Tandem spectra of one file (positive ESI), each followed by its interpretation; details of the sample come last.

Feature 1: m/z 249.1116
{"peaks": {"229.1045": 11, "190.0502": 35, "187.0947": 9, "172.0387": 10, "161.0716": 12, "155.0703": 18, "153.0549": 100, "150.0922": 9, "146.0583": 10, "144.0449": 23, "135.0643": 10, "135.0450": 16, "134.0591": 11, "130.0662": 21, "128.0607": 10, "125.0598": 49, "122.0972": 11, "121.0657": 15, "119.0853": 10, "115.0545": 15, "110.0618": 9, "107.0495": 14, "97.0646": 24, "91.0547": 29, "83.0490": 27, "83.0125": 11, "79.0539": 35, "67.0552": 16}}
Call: Tentative composition C14H17O4+. RT = 5.4 min.
Assigned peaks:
155.0703 C8H11O3+
153.0549 C8H9O3+
135.0450 C8H7O2+
125.0598 C7H9O2+
121.0657 C8H9O+
119.0853 C9H11+
115.0545 C9H7+
107.0495 C7H7O+
97.0646 C6H9O+
91.0547 C7H7+
83.0490 C5H7O+
83.0125 C4H3O2+
79.0539 C6H7+
67.0552 C5H7+

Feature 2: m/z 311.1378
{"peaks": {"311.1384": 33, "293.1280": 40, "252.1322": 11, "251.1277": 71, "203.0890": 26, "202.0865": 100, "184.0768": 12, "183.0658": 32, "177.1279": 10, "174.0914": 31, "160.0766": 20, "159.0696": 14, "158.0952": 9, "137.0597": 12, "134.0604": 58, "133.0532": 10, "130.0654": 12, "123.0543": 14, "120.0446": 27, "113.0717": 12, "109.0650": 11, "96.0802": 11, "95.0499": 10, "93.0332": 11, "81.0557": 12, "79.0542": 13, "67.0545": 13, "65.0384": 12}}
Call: Likely formula C18H18N2O3 ([M+H]+, ion C18H19N2O3+). RT = 5.3 min.
Assigned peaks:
311.1384 C18H19N2O3+ precursor
293.1280 C18H17N2O2+
202.0865 C12H12NO2+
184.0768 C12H10NO+
174.0914 C11H12NO+
160.0766 C10H10NO+
137.0597 C8H9O2+
134.0604 C8H8NO+
133.0532 C8H7NO+•
130.0654 C9H8N+
120.0446 C7H6NO+
113.0717 C5H9N2O+
109.0650 C7H9O+
96.0802 C6H10N+
95.0499 C6H7O+
93.0332 C6H5O+
79.0542 C6H7+
67.0545 C5H7+
65.0384 C5H5+

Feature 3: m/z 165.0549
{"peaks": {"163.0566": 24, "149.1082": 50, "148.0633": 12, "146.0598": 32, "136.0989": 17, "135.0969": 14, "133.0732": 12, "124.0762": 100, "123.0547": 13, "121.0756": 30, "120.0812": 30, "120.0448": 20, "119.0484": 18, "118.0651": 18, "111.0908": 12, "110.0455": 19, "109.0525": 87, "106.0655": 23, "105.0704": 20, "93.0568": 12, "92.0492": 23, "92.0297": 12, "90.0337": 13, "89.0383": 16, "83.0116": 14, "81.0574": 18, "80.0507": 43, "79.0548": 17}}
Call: Losses from the precursor: C3H2O3 to 79.0548. By mass alone: 105.0704 C8H9+, 92.0492 C6H6N+, 90.0337 C6H4N+, 89.0383 C7H5+, 79.0548 C6H7+. No confident formula. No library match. RT = 5.4 min

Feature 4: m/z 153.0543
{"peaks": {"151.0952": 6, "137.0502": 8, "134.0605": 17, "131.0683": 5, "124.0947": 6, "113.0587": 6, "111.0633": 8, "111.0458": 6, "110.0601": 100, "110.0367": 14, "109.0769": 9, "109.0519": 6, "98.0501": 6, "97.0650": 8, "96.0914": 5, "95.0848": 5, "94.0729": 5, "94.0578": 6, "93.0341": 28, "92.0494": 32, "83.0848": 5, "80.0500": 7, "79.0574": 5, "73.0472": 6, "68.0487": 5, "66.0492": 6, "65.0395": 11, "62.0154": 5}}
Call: Composition C8H9O3+; not identified further. Some main peaks are unassigned, so the spectrum may be mixed. RT = 5.4 min

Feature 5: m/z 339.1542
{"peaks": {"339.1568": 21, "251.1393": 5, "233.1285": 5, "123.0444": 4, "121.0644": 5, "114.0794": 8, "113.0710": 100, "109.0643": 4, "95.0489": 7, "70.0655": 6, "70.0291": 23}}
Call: Candidate ion formulas, none certain: C16H23N2O6+ (score 0.85, explains 82%). Top candidate: [M+H]+ of C16H22N2O6. If C16H23N2O6+: fragment formulas: 251.1393 C13H19N2O3+, 233.1285 C13H17N2O2+, 123.0444 C7H7O2+, 121.0644 C8H9O+, 113.0710 C5H9N2O+, 109.0643 C7H9O+, 95.0489 C6H7O+, 70.0655 C4H8N+, 70.0291 C3H4NO+. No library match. RT = 5.3 min

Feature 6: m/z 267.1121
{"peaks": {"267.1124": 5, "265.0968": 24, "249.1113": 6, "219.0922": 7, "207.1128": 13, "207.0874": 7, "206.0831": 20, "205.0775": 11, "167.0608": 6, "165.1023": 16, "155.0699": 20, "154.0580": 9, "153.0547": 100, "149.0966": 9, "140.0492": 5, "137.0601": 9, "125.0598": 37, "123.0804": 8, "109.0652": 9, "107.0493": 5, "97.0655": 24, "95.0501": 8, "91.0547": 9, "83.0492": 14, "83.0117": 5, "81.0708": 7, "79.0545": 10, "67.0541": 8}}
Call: By mass alone: 149.0966 C10H13O+, 109.0652 C7H9O+, 97.0655 C6H9O+, 95.0501 C6H7O+, 91.0547 C7H7+, 81.0708 C6H9+, 79.0545 C6H7+, 67.0541 C5H7+. No confident formula. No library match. RT = 5.4 min

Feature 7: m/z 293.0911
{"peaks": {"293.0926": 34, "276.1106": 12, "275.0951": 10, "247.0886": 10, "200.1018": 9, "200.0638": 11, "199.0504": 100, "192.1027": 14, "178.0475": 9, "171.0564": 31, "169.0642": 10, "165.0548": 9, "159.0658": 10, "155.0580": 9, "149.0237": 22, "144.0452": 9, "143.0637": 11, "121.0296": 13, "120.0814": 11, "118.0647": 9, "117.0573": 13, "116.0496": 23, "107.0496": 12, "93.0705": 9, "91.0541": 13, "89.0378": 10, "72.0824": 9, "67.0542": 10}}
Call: Tentative composition C17H13N2O3+. RT = 5.3 min.
Chance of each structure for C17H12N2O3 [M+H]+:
botrillazine b, O=C(c1ccc(O)cc1)c1cncc(-c2ccc(O)cc2)n1, p=0.31
something else, p=0.69
Assigned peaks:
293.0926 C17H13N2O3+ precursor
199.0504 C11H7N2O2+
171.0564 C10H7N2O+
169.0642 C12H9O+
165.0548 C9H9O3+
149.0237 C8H5O3+
144.0452 C9H6NO+
118.0647 C8H8N+
117.0573 C8H7N+•
116.0496 C8H6N+
107.0496 C7H7O+
91.0541 C7H7+
89.0378 C7H5+
67.0542 C5H7+

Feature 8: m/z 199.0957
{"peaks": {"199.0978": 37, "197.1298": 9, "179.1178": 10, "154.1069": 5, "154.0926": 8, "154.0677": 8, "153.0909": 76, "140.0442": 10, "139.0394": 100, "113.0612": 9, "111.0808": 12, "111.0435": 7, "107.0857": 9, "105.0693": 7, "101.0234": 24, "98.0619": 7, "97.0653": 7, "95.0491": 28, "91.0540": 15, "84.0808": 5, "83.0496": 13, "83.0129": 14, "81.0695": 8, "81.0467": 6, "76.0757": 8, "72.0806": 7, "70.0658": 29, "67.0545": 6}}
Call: Losses from the precursor: CH2O2 to 153.0909. By mass alone: 139.0394 C7H7O3+, 111.0808 C7H11O+, 107.0857 C8H11+, 105.0693 C8H9+, 101.0234 C4H5O3+, 97.0653 C6H9O+, 91.0540 C7H7+, 83.0496 C5H7O+, 83.0129 C4H3O2+, 81.0695 C6H9+, 76.0757 C3H10NO+, 70.0658 C4H8N+, 67.0545 C5H7+. Often a marker: 91.0540 (benzyl or tropylium), 70.0658 (proline immonium); isomers are possible. No confident formula. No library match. RT = 5.3 min

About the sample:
Source: Penicillium chrysogenum
Instrument: impact II
Preparation in this study: Fungal extracts analyzed on a Bruker Impact II QTOF mass spectrometer.
This injection: material: fungal extract
Title: Set of Amazonian fungal strains part 3
